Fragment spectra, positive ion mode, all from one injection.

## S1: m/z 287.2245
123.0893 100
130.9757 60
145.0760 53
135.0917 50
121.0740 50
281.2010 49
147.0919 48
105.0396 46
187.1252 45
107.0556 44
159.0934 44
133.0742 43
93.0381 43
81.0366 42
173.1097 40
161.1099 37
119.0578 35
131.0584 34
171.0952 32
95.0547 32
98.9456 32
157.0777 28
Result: By mass alone: 147.0919 C9H11N2+, 145.0760 C9H9N2+, 135.0917 C8H11N2+. Eluted at 6.5 min.

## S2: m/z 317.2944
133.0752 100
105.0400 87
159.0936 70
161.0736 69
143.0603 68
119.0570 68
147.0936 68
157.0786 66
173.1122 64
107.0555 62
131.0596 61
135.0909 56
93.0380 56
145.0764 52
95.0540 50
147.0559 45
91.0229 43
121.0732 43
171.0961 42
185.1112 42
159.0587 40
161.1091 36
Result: No annotation. Eluted at 6.6 min.

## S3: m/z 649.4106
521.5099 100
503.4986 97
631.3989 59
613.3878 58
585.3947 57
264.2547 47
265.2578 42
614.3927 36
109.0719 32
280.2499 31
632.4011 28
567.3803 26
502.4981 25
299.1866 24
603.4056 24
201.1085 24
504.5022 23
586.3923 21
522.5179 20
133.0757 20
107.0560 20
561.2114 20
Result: Ion formula probably C40H57O7+. Much of the strong signal is not assigned to this ion. Eluted at 6.6 min.

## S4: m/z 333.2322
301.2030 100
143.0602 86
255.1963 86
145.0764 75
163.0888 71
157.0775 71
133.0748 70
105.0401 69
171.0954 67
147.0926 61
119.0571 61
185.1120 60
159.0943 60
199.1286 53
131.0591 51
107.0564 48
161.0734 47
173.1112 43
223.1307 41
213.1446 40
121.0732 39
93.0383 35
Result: By mass alone: 145.0764 C9H9N2+, 143.0602 C9H7N2+. Eluted at 6.6 min.

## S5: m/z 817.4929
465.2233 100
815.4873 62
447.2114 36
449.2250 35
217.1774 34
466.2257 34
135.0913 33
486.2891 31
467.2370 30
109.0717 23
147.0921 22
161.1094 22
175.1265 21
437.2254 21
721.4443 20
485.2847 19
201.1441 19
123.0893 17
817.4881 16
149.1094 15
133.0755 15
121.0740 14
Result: By mass alone: 147.0921 C9H11N2+, 135.0913 C8H11N2+, 133.0755 C8H9N2+. Eluted at 6.6 min.

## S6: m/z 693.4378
615.4045 100 C40H55O5+ (loss of C2H6O3)
569.3979 81 C39H53O3+
597.3938 60 C40H53O4+ (loss of C2H8O4)
616.4080 45
571.4119 38
551.3871 37 C39H51O2+
570.4013 37
598.3964 29
579.3823 22 C40H51O3+
553.4012 22
587.4095 22 C39H55O4+
675.4272 21 C42H59O7+ (loss of H2O)
109.0722 19
657.4155 18 C42H57O6+ (loss of 2 H2O)
552.3901 17
121.0735 16
123.0894 14
572.4158 14
149.0718 13
139.0865 13
147.0927 12
173.0744 11
Result: Ion formula probably C42H61O8+. Eluted at 6.7 min.
Possible structures for C42H60O8 [M+H]+ (probability): CC(=O)OC1CC(C)=CCCC(C)CC(=O)CC23C(=O)OC(C1C(C)C)C2CC(C)=C1CCC2=CCCC(C)(OC2=O)C(O)CCC(C)=CC13 (22%) | other (78%)

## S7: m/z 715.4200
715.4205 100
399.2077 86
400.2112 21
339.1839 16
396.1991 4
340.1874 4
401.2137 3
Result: Ion formula probably C42H60NaO8+. This ion alone may not settle the call. Eluted at 6.7 min.

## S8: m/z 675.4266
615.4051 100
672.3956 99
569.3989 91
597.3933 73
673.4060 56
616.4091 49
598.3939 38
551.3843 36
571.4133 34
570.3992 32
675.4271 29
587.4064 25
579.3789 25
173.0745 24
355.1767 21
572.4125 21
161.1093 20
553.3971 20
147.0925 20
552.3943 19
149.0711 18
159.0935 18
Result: Ion formula probably C42H59O7+. Eluted at 6.7 min.

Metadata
Species: Sarcophyton glaucum
Acquired on: maXis
Extract: dichloromethane-methanol (1:1)
Latitude and longitude as deposited: 7.54 N, 134.47 E
Method: C18 reverse phase, ESI positive, maXis
Genotype: clade F
Material: soft coral tissue, dried
Data set: Sarcophyton coral samples from Palau
Tags: coral
